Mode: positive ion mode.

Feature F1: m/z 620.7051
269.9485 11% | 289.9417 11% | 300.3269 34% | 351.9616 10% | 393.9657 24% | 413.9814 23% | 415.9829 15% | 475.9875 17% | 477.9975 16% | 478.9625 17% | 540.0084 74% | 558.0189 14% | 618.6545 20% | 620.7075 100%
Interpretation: Reads as inorganic or metal-containing ion. This scan alone may not settle the call. Observed at 11.2 min.

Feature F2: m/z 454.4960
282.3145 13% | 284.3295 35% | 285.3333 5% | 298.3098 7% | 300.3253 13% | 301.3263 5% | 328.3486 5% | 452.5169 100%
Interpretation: Ion formula probably C30H64NO+. This scan alone may not settle the call. Some main peaks are unassigned, so the spectrum may be mixed. Observed at 11.3 min.

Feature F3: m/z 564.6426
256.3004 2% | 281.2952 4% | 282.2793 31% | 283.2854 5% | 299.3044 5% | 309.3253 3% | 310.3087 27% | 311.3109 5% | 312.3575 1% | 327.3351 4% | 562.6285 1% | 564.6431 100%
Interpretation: Ion formula probably C39H82N+. This scan alone may not settle the call. Observed at 11.4 min.

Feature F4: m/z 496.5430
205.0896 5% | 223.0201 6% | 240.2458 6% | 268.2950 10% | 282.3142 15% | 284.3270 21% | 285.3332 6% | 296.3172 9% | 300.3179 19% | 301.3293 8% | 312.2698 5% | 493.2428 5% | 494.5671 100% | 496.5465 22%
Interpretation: Composition C33H70NO+; not identified further. This scan alone may not settle the call. Some main peaks are unassigned, so the spectrum may be mixed. Observed at 11.3 min.

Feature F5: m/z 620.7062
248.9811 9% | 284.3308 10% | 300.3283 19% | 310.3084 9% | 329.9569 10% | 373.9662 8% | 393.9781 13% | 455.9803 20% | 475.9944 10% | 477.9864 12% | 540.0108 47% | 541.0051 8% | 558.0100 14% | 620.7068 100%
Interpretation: Reads as inorganic or metal-containing ion. This scan alone may not settle the call. Observed at 11.3 min.

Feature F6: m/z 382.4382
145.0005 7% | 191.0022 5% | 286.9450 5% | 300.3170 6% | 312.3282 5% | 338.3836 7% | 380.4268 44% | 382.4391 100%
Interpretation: Formula candidates: C26H56N+ 0.09. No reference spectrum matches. Observed at 11.3 min.

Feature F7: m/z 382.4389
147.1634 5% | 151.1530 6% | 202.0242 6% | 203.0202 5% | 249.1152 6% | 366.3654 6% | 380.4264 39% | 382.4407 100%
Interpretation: Ion formula probably C26H56N+. Observed at 11.3 min.

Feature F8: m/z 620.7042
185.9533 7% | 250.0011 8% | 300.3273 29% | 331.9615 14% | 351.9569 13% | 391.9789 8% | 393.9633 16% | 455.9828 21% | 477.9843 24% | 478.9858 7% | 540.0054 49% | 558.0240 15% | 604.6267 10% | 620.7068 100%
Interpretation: Reads as inorganic or metal-containing ion. This scan alone may not settle the call. Observed at 11.2 min.

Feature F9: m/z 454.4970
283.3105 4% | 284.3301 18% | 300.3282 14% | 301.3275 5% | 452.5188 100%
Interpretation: Ion formula probably C30H64NO+. This scan alone may not settle the call. Some main peaks are unassigned, so the spectrum may be mixed. Observed at 11.3 min.

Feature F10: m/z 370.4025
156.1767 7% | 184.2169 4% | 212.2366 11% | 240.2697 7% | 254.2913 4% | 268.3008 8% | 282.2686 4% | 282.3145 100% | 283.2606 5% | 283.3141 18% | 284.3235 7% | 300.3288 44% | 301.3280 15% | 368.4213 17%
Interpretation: Ion formula probably C24H52NO+. This scan alone may not settle the call. Observed at 11.3 min.

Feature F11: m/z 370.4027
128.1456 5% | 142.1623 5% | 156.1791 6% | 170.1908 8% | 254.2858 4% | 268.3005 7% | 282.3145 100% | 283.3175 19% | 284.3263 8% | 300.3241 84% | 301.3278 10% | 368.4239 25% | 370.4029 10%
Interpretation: Ion formula probably C24H52NO+. This scan alone may not settle the call. Observed at 11.3 min.

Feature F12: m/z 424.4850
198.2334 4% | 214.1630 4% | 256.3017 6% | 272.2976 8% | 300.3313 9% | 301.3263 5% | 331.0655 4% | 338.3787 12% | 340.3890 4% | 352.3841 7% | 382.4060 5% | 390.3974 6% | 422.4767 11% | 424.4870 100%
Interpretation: Ion formula probably C29H62N+. This scan alone may not settle the call. Observed at 11.1 min.

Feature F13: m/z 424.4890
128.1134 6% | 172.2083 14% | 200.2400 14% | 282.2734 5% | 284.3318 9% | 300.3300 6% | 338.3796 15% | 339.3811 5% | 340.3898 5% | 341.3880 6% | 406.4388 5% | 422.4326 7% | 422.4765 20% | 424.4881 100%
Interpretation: Ion formula probably C29H62N+. This scan alone may not settle the call. Observed at 11.2 min.

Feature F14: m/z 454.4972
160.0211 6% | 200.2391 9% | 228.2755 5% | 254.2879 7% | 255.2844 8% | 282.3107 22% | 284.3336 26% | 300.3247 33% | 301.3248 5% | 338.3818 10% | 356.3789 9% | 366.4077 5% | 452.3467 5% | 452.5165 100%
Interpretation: Ion formula probably C30H64NO+. This scan alone may not settle the call. Observed at 11.3 min.

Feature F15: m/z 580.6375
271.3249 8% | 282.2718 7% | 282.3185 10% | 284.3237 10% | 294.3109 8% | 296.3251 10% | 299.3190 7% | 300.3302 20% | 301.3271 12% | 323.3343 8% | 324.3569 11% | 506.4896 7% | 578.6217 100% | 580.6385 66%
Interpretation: Ion formula probably C39H82NO+. Observed at 11.3 min.

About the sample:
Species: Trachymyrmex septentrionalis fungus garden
Acquired on: maXis
Run details: treatment: Trichoderma sp. JKS1884; material: fungus garden; extract: dichloromethane:methanol 2:1; time: day 4
Dataset: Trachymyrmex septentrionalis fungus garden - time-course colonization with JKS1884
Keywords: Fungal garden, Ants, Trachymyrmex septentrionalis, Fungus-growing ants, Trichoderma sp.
